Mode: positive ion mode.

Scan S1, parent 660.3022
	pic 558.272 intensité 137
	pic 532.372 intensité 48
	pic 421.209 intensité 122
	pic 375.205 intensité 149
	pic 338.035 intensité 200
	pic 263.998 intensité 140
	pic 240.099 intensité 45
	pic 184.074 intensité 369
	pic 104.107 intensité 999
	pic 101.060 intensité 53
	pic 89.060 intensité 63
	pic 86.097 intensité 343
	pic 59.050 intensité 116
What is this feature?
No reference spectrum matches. Formula: undetermined. Fragments with one fitting formula: 104.107 C5H14NO+, 101.060 C5H9O2+, 89.060 C4H9O2+, 86.097 C5H12N+. Commonly read as 104.107 (choline), though other structures fit. tR 30.7 min.

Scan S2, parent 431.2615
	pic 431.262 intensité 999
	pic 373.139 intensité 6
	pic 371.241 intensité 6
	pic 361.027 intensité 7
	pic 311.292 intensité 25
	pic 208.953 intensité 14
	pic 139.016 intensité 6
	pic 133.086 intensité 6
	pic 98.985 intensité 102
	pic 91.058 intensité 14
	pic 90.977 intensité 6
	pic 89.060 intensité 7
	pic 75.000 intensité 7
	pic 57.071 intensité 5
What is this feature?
Likely formula C20H40O8 ([M+Na]+, ion C20H40NaO8+). Another ion of the same compound would help confirm this. tR 32.1 min.
Fragment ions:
- 57.071 C4H9+
- 89.060 C4H9O2+
- 133.086 C6H13O3+
- 371.241 C18H36NaO6+ loss of C2H4O2
- 431.262 C20H40NaO8+ (precursor)

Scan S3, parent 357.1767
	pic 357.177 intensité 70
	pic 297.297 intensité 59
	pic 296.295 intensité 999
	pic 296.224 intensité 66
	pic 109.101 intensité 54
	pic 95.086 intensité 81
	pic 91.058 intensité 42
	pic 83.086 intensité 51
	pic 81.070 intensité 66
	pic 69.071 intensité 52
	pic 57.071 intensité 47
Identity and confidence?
Best ion formula, uncertain: C25H26P+. May be an in-source fragment. Much of the strong signal is not assigned to this ion. tR 33.9 min.

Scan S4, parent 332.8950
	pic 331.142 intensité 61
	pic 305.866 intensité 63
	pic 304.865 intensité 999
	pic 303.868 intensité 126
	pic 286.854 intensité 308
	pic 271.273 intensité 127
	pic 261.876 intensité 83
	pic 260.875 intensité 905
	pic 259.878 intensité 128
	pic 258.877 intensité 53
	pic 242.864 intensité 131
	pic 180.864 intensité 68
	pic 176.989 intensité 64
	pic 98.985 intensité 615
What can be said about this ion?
Reads as inorganic or metal-containing ion. tR 30.5 min.

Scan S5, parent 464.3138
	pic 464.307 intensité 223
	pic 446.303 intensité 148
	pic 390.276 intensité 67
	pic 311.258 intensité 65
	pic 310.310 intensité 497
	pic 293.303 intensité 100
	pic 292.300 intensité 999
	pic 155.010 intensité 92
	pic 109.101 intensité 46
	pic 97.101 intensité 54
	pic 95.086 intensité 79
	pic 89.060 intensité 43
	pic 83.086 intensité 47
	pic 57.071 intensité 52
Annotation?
Composition C23H47NO6P+; not identified further. tR 31.5 min.

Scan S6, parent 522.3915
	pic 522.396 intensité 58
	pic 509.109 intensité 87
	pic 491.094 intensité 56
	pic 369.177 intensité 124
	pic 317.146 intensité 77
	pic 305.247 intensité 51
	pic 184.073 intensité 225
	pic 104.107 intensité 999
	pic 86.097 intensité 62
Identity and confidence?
Probably LPC O-19:1, C27H56NO6P, as [M+H]+. tR 32.5 min.
Fragment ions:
- 86.097 C5H12N+
- 104.107 C5H14NO+
- 184.073 C5H15NO4P+
- 522.396 C27H57NO6P+ (precursor)

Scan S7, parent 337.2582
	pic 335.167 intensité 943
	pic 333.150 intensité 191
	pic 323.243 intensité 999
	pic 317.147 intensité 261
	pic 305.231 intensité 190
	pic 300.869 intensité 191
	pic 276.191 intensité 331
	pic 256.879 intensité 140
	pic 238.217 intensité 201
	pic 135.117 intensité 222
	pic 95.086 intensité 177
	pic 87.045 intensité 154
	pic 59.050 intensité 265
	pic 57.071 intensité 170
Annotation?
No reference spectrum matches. Formula: undetermined. Fragments with one fitting formula: 95.086 C7H11+, 87.045 C4H7O2+. tR 34.6 min.

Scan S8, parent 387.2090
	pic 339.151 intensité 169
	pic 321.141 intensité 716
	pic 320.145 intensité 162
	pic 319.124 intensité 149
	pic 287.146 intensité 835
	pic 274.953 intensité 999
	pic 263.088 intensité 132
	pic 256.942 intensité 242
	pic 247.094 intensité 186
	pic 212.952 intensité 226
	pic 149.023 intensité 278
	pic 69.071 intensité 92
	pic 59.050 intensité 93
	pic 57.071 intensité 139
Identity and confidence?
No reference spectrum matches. Formula: undetermined. Fragments with one fitting formula: 149.023 C8H5O3+, 69.071 C5H9+. Commonly read as 149.023 (phthalate), though other structures fit. tR 33.8 min.

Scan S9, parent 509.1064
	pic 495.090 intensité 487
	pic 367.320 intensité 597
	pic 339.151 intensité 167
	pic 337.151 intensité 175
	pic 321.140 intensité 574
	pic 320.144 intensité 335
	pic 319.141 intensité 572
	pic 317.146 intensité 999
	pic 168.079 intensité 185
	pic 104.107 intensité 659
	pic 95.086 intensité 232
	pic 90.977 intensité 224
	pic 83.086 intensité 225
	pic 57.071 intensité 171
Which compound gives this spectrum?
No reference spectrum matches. Formula: undetermined. Fragments with one fitting formula: 104.107 C5H14NO+, 95.086 C7H11+, 83.086 C6H11+. Commonly read as 104.107 (choline), though other structures fit. tR 33.0 min.

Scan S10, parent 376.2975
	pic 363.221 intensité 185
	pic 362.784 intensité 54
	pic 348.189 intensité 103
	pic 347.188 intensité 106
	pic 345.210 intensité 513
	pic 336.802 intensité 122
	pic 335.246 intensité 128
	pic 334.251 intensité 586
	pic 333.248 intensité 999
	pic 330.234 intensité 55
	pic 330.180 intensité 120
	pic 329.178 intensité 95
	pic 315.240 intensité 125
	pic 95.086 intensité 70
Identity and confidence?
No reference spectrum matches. Formula: undetermined. Neutral losses: C3H6 to 334.251. Fragments with one fitting formula: 95.086 C7H11+. tR 32.6 min.

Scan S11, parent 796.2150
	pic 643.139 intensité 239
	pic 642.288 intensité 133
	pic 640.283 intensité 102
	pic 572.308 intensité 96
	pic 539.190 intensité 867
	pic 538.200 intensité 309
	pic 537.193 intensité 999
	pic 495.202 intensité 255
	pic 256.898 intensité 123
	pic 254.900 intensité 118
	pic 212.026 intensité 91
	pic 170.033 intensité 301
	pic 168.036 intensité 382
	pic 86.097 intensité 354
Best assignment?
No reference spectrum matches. Formula: undetermined. Fragments with one fitting formula: 86.097 C5H12N+. tR 34.7 min.

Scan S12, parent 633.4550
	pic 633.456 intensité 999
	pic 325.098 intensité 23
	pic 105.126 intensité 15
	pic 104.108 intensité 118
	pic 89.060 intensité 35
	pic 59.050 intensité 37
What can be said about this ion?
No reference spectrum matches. Formula: undetermined. Fragments with one fitting formula: 104.108 C5H14NO+, 89.060 C4H9O2+. Commonly read as 104.108 (choline), 89.060 (polyethylene glycol unit), though other structures fit. tR 30.8 min.

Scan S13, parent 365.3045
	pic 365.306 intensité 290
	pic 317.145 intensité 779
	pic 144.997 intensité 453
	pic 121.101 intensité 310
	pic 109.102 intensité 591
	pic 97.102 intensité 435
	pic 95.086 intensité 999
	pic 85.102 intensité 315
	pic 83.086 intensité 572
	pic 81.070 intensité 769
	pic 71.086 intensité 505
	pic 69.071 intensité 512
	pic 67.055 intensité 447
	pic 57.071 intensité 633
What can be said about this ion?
A weak lead: MG 20:2, C23H42O4, [M+H-H2O]+. tR 32.7 min.
Fragment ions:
- 57.071 C4H9+
- 67.055 C5H7+
- 69.071 C5H9+
- 71.086 C5H11+
- 81.070 C6H9+
- 83.086 C6H11+
- 85.102 C6H13+
- 95.086 C7H11+
- 97.102 C7H13+
- 109.102 C8H13+
- 121.101 C9H13+
- 365.306 C23H41O3+ (precursor)

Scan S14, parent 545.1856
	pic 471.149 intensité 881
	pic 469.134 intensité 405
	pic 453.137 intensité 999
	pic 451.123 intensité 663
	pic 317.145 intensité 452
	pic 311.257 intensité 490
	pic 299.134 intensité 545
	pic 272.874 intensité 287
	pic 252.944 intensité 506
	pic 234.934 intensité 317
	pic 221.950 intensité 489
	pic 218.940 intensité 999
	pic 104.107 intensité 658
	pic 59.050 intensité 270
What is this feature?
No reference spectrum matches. Formula: undetermined. Fragments with one fitting formula: 104.107 C5H14NO+, 59.050 C3H7O+. Commonly read as 104.107 (choline), though other structures fit. tR 31.8 min.

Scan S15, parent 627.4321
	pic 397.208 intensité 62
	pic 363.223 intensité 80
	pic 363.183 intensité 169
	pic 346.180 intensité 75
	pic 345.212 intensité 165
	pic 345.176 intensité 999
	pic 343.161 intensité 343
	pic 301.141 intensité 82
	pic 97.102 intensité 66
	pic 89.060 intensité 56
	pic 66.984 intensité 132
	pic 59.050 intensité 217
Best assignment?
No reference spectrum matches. Formula: undetermined. Fragments with one fitting formula: 97.102 C7H13+, 89.060 C4H9O2+. tR 34.4 min.

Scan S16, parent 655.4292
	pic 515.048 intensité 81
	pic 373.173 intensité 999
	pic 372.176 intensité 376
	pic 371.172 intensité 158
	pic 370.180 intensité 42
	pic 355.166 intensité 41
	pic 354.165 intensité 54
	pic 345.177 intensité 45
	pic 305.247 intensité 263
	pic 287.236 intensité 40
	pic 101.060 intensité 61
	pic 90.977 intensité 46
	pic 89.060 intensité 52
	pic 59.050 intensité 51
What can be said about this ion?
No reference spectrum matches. Formula: undetermined. Fragments with one fitting formula: 101.060 C5H9O2+, 89.060 C4H9O2+. tR 33.9 min.

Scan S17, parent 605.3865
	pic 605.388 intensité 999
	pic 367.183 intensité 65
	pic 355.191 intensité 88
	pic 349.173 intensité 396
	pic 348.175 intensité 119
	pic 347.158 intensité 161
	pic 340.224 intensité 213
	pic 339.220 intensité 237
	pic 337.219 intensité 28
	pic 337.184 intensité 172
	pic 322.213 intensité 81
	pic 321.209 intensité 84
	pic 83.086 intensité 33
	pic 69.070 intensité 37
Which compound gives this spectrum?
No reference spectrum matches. Formula: undetermined. Fragments with one fitting formula: 83.086 C6H11+, 69.070 C5H9+. tR 34.2 min.

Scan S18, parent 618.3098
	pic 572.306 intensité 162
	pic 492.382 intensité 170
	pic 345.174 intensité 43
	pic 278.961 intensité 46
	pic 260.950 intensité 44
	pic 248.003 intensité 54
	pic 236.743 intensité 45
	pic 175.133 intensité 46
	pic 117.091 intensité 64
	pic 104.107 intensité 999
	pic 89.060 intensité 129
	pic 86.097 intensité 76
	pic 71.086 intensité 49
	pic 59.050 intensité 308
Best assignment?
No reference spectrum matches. Formula: undetermined. Neutral losses: CH2O2 to 572.306. Fragments with one fitting formula: 117.091 C6H13O2+, 104.107 C5H14NO+, 89.060 C4H9O2+, 86.097 C5H12N+. Commonly read as 104.107 (choline), though other structures fit. tR 34.8 min.

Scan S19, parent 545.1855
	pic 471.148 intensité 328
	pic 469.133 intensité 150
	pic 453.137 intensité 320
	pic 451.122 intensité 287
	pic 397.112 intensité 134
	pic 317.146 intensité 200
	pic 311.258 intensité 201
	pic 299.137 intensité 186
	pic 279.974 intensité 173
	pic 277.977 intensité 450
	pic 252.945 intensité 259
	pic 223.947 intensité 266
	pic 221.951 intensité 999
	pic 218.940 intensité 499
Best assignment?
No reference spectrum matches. Formula: undetermined. tR 34.9 min.

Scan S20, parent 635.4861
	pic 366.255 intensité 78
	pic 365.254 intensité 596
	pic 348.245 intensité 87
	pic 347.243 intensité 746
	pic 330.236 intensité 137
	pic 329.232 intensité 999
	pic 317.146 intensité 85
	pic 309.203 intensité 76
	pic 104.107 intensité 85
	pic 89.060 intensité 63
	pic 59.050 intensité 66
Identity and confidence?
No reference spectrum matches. Formula: undetermined. Fragments with one fitting formula: 104.107 C5H14NO+, 89.060 C4H9O2+, 59.050 C3H7O+. tR 32.6 min.

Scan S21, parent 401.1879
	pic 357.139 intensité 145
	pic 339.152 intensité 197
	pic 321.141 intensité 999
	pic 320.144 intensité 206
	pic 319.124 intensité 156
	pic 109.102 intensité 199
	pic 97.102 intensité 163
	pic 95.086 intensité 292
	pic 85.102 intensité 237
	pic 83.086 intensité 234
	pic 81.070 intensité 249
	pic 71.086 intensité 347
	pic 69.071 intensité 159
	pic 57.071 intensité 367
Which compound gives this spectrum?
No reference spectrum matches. Formula: undetermined. Fragments with one fitting formula: 109.102 C8H13+, 97.102 C7H13+, 95.086 C7H11+, 85.102 C6H13+, 83.086 C6H11+, 81.070 C6H9+, 71.086 C5H11+, 69.071 C5H9+. tR 32.5 min.

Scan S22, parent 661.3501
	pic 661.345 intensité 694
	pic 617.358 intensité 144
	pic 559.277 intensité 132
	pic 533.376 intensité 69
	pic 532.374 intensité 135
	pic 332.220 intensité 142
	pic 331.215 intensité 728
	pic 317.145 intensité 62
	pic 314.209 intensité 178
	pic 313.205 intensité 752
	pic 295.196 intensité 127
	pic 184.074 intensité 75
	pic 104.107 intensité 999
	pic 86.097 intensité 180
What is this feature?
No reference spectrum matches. Formula: undetermined. Fragments with one fitting formula: 104.107 C5H14NO+, 86.097 C5H12N+. Commonly read as 104.107 (choline), though other structures fit. tR 32.4 min.

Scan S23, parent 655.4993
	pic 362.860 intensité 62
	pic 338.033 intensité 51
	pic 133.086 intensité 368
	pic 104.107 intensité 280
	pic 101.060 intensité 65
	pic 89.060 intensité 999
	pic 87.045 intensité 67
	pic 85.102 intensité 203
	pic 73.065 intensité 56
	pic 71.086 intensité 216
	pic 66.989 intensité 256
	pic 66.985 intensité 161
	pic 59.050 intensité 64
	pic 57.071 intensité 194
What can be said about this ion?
Tentatively CCCCCCCCCCCCCCOCCOCCOCCOCCOCCOCCOCCOCCOCCOCCO or a related isomer (C34H70O11, [M+H]+). tR 30.6 min.
Chance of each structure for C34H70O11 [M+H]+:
- 64% CCCCCCCCCCCCCCOCCOCCOCCOCCOCCOCCOCCOCCOCCOCCO
- 36% not listed
Fragment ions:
- 57.071 C4H9+
- 59.050 C3H7O+
- 71.086 C5H11+
- 73.065 C4H9O+
- 85.102 C6H13+
- 87.045 C4H7O2+
- 89.060 C4H9O2+
- 101.060 C5H9O2+
- 133.086 C6H13O3+

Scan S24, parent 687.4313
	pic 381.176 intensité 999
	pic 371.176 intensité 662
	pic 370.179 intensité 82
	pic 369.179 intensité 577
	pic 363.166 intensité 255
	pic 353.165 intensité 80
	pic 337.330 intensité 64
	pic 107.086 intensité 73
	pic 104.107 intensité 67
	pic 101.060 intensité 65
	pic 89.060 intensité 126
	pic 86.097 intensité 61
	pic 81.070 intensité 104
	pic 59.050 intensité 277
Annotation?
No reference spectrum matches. Formula: undetermined. Fragments with one fitting formula: 107.086 C8H11+, 104.107 C5H14NO+, 101.060 C5H9O2+, 89.060 C4H9O2+, 86.097 C5H12N+, 81.070 C6H9+. tR 32.9 min.

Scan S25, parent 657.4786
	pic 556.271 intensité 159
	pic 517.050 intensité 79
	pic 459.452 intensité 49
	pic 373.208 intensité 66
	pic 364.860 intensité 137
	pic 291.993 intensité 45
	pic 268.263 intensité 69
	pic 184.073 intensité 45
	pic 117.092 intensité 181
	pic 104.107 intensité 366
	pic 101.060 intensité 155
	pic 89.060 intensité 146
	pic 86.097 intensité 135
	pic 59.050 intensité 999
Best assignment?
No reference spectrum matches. Formula: undetermined. Fragments with one fitting formula: 117.092 C6H13O2+, 104.107 C5H14NO+, 101.060 C5H9O2+, 89.060 C4H9O2+, 86.097 C5H12N+. Commonly read as 104.107 (choline), though other structures fit. tR 31.0 min.

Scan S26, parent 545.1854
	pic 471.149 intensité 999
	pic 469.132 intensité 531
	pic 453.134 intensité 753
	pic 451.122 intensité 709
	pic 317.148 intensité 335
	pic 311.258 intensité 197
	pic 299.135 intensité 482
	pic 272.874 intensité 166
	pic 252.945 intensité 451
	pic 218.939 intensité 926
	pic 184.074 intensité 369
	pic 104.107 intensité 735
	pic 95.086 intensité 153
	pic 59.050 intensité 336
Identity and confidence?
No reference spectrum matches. Formula: undetermined. Fragments with one fitting formula: 104.107 C5H14NO+. Commonly read as 104.107 (choline), though other structures fit. tR 30.8 min.

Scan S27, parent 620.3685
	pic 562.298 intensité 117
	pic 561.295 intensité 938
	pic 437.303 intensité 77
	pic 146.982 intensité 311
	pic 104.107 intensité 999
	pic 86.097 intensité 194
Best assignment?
A weak lead: LPC 24:5, C32H56NO7P, [M+Na]+. tR 30.8 min.
Fragment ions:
- 86.097 C5H12N+
- 104.107 C5H14NO+
- 146.982 C2H5NaO4P+

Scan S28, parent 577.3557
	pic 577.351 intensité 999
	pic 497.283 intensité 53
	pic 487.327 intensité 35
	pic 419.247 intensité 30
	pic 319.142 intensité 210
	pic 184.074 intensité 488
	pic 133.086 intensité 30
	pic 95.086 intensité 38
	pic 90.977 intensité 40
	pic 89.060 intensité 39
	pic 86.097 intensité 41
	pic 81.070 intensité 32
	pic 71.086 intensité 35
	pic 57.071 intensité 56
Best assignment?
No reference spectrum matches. Formula: undetermined. Fragments with one fitting formula: 95.086 C7H11+, 89.060 C4H9O2+, 86.097 C5H12N+, 81.070 C6H9+, 71.086 C5H11+. tR 33.6 min.

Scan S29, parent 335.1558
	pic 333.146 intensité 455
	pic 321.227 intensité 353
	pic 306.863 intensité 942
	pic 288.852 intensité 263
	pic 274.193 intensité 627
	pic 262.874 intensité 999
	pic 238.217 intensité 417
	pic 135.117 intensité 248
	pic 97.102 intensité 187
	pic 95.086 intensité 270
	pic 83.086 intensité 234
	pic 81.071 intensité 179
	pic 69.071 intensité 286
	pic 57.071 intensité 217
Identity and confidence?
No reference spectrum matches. Formula: undetermined. Fragments with one fitting formula: 135.117 C10H15+, 97.102 C7H13+, 95.086 C7H11+, 83.086 C6H11+, 81.071 C6H9+, 69.071 C5H9+. tR 30.7 min.

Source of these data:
Source: Bathymodiolus puteoserpentis
Mass spectrometer: Q Exactive
Preparation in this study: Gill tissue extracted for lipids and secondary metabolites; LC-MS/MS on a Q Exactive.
Sample metadata: material: gill tissue
Data set: Bathymodiolus comp
MassIVE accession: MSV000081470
